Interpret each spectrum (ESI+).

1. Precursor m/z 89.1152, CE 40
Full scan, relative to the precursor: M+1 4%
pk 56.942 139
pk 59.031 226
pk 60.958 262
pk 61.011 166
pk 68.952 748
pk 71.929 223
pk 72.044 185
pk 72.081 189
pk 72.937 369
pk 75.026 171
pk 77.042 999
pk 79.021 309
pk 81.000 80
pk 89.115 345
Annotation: No annotation. Retention 1.8 min.

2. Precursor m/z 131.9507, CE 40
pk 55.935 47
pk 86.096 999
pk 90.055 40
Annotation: Reads as inorganic or metal-containing ion. A better scan would help confirm this. The spectrum may be mixed. Retention 1.8 min.

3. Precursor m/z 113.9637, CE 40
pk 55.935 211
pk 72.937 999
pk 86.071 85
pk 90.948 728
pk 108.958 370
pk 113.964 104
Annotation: Likely iron adduct ion: FeC2H4NO+. The spectrum may be mixed. Retention 1.9 min.

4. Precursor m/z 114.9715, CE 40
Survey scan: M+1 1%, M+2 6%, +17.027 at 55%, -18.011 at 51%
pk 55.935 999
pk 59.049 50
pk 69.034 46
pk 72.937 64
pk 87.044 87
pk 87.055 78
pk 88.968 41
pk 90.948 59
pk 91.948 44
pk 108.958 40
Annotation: Reads as inorganic or metal-containing ion. Retention 1.7 min.

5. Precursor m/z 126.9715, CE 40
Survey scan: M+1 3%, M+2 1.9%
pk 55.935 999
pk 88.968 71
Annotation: Reads as inorganic or metal-containing ion. Retention 1.9 min.

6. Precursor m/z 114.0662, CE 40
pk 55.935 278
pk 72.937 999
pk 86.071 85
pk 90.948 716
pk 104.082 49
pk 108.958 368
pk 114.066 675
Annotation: Best ion formula, uncertain: C4H8N3O+. The call may need more than this one scan. Much of the strong signal is not assigned to this ion. The spectrum may be mixed. Retention 1.8 min.

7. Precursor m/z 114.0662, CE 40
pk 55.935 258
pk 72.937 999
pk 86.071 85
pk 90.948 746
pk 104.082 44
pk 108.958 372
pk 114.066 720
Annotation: Best ion formula, uncertain: C4H8N3O+. The call may need more than this one scan. Much of the strong signal is not assigned to this ion. The spectrum may be mixed. Retention 1.8 min.

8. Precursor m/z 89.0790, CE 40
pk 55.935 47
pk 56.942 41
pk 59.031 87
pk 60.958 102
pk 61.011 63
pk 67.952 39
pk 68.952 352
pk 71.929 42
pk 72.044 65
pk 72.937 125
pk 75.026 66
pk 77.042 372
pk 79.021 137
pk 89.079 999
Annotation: Not annotated. The spectrum may be mixed. Retention 1.8 min.

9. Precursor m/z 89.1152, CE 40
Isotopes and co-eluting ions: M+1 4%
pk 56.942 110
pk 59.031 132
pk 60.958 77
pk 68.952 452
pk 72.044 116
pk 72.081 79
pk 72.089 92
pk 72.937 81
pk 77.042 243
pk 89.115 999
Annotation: Neutral losses: NH3 to 72.089. Retention 1.8 min.

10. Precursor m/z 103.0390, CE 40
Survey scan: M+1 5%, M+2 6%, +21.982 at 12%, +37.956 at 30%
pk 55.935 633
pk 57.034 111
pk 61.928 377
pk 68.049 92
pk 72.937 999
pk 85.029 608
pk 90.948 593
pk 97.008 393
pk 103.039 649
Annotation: Ion C4H7O3+, likely [M+H]+ of C4H6O3; structure open. Much of the strong signal is not assigned to this ion. Retention 1.8 min.

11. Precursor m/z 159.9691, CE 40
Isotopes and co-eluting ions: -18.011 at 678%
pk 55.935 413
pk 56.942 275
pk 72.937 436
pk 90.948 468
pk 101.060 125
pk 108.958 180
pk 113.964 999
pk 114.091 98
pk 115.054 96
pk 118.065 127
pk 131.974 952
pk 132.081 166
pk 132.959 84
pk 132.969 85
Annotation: Reads as inorganic or metal-containing ion. Retention 1.8 min.

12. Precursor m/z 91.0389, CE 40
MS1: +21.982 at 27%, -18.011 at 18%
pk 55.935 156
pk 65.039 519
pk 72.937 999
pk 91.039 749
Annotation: Ion C3H7O3+, likely [M+H]+ of C3H6O3; structure open. Retention 1.7 min.

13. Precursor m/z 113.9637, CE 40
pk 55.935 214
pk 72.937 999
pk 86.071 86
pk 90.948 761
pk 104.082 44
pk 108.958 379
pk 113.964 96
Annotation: Likely iron adduct ion: FeC2H4NO+. The spectrum may be mixed. Retention 1.8 min.

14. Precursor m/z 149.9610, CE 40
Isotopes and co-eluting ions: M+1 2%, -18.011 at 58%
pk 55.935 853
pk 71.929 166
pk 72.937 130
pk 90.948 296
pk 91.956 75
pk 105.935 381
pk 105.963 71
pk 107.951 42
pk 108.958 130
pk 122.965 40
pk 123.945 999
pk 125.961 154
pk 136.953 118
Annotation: Reads as inorganic or metal-containing ion. Retention 1.8 min.

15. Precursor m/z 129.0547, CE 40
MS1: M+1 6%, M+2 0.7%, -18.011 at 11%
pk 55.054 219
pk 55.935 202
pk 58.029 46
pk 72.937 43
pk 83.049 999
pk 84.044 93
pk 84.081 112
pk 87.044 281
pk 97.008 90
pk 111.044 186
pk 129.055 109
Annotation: Neutral losses: H2O to 111.044, C2H2O to 87.044, CH2O2 to 83.049, C2H2O3 to 55.054. Retention 1.8 min.

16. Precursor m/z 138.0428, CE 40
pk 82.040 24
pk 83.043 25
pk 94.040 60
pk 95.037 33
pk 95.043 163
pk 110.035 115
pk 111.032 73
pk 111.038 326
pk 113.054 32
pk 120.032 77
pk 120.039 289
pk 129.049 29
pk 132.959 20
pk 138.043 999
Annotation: Unassigned. The spectrum may be mixed. Retention 1.8 min.

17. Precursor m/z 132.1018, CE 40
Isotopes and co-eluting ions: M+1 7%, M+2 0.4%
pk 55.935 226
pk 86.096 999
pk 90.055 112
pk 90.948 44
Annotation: Tentatively Isoleucine, CCC(C)C(N)C(=O)O or a related isomer (C6H13NO2, [M+H]+). Retention 1.8 min.
Candidates for C6H13NO2 [M+H]+, with the chance of each: 0.60 Isoleucine, CCC(C)C(N)C(=O)O | 0.06 Leucine, CC(C)CC(N)C(=O)O | 0.34 something else
Peak assignments: 86.096 = C5H12N+ (loss of CH2O2) | 90.055 = C3H8NO2+ (loss of C3H6)

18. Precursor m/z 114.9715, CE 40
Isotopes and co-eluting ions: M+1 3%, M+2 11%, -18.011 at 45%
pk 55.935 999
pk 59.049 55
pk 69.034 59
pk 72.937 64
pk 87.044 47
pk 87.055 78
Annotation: Reads as inorganic or metal-containing ion. Retention 1.8 min.

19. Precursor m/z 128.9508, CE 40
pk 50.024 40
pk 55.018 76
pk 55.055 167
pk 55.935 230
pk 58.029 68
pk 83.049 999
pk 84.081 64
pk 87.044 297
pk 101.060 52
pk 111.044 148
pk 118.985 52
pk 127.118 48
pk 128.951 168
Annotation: Unassigned. The spectrum may be mixed. Retention 1.8 min.

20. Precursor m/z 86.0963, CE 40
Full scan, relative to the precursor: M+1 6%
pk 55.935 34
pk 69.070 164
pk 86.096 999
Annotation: Composition C5H12N+; not identified further. A better scan would help confirm this. Retention 1.7 min.
Peak assignments: 69.070 = C5H9+ (loss of NH3) | 86.096 = C5H12N+ precursor

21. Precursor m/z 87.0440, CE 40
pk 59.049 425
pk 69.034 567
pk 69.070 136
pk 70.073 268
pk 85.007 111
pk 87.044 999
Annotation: Ion C4H7O2+, likely [M+H]+ of C4H6O2; structure open. The spectrum may be mixed. Retention 1.7 min.
Candidates for C4H6O2 [M+H]+, with the chance of each: 0.06 But-3-enoic acid, C=CCC(=O)O | 0.04 Cyclopropane carboxylic acid, O=C(O)C1CC1 | 0.03 Methacrylic acid, C=C(C)C(=O)O | 0.03 gamma-Butyrolactone, O=C1CCCO1 | 0.84 something else
Peak assignments: 59.049 = C3H7O+ (loss of CO) | 69.034 = C4H5O+ (loss of H2O) | 87.044 = C4H7O2+ precursor

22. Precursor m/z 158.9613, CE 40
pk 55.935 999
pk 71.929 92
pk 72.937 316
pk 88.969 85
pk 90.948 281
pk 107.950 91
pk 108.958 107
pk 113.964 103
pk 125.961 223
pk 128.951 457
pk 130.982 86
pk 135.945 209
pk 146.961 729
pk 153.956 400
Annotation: Reads as inorganic or metal-containing ion. Retention 1.8 min.

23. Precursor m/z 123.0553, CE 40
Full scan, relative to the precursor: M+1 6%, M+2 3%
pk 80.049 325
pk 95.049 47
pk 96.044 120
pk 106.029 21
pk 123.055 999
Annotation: Likely Nicotinamide, NC(=O)c1cccnc1 (C6H6N2O, [M+H]+). Retention 1.9 min.
Candidates for C6H6N2O [M+H]+, with the chance of each: 0.81 Nicotinamide, NC(=O)c1cccnc1 | 0.19 something else
Peak assignments: 80.049 = C5H6N+ (loss of HNCO) | 96.044 = C5H6NO+ (loss of HCN) | 106.029 = C6H4NO+ (loss of NH3) | 123.055 = C6H7N2O+ precursor

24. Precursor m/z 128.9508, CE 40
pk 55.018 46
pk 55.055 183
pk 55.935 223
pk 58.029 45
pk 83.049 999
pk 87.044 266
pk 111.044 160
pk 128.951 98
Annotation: Best ion formula, uncertain: C2H3Cl2O2+. The call may need more than this one scan. Much of the strong signal is not assigned to this ion. The spectrum may be mixed. Retention 1.8 min.

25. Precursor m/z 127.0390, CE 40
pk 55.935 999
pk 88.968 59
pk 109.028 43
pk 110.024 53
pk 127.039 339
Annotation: Best ion formula, uncertain: C6H7O3+. Much of the strong signal is not assigned to this ion. The spectrum may be mixed. Retention 1.7 min.

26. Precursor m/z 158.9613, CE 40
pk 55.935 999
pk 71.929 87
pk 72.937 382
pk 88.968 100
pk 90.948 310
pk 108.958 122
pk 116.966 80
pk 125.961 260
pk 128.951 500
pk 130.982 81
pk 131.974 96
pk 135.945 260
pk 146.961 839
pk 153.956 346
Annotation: Reads as inorganic or metal-containing ion. Retention 1.7 min.

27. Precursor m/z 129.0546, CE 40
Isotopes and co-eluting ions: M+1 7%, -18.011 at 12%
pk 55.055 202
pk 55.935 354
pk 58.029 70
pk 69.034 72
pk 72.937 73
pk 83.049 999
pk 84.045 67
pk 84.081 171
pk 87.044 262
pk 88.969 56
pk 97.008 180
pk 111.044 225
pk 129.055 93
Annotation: Neutral losses: H2O to 111.044, C2H2O to 87.044, CH2O2 to 83.049, C2H2O3 to 55.055. Retention 1.8 min.

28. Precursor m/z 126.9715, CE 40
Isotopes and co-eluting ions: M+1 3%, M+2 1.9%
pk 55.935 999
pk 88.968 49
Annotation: Reads as inorganic or metal-containing ion. Retention 1.8 min.

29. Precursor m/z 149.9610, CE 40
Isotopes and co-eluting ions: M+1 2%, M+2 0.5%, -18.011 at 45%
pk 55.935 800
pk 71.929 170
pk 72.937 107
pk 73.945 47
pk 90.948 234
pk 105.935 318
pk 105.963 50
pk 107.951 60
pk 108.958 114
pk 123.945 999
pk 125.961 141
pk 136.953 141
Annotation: Reads as inorganic or metal-containing ion. Retention 1.8 min.

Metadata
Organism or sample type: Homo sapiens
Acquired on: Thermo Q Exactive HF-X Orbitrap
Sample: method: reversed phase C18, positive mode; material: monocytes (cultured cells); treatment: beta-glucan; chromatography: Reversed phase; ACQUITY UPLC BEH C18 (100 x 2.1mm,1.7um); sample source: Cultured cells
Title: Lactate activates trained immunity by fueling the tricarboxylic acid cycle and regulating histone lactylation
